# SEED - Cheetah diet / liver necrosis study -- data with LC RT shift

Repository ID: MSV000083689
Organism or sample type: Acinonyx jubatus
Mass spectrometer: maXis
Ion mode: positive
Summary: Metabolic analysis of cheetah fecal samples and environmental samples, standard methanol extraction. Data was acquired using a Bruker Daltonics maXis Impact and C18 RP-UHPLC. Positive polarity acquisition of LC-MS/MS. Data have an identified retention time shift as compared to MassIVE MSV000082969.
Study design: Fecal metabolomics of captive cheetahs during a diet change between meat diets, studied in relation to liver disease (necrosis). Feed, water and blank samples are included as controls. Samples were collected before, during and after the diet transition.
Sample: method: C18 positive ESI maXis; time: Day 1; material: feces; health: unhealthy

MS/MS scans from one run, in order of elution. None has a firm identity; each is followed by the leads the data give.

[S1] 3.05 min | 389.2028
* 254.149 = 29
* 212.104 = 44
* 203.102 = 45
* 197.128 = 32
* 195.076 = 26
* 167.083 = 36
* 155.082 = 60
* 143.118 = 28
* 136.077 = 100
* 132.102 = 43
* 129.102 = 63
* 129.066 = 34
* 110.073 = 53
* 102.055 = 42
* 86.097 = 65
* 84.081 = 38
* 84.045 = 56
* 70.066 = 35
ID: Tentative composition C16H29N4O7+.
Assigned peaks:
70.066 = C4H8N+
84.045 = C4H6NO+
84.081 = C5H10N+
86.097 = C5H12N+
102.055 = C4H8NO2+
129.066 = C5H9N2O2+
129.102 = C6H13N2O+
132.102 = C6H14NO2+
143.118 = C7H15N2O+
155.082 = C7H11N2O2+
195.076 = C9H11N2O3+
197.128 = C10H17N2O2+
203.102 = C8H15N2O4+
254.149 = C12H20N3O3+

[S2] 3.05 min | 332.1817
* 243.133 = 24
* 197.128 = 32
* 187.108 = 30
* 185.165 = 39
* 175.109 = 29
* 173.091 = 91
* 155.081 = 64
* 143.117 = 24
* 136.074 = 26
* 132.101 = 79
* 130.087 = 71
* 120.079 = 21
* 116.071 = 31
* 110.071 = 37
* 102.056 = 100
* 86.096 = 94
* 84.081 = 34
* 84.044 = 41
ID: Ion C14H26N3O6+, likely [M+H]+ of C14H25N3O6; structure open.
Assigned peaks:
84.044 = C4H6NO+
84.081 = C5H10N+
86.096 = C5H12N+
102.056 = C4H8NO2+
110.071 = C5H8N3+
116.071 = C5H10NO2+
130.087 = C6H12NO2+
132.101 = C6H14NO2+
143.117 = C7H15N2O+
155.081 = C7H11N2O2+
173.091 = C7H13N2O3+
185.165 = C10H21N2O+
187.108 = C8H15N2O3+
197.128 = C10H17N2O2+
243.133 = C11H19N2O4+

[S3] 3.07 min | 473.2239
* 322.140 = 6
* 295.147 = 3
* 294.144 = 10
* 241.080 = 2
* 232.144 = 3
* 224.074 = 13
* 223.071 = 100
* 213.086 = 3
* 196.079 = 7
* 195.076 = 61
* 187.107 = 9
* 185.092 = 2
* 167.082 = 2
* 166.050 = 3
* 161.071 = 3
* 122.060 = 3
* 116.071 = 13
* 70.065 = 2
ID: By mass alone: 116.071 C5H10NO2+. Candidate ion formulas, none certain: C20H33N4O9+ (92% of fragment height).
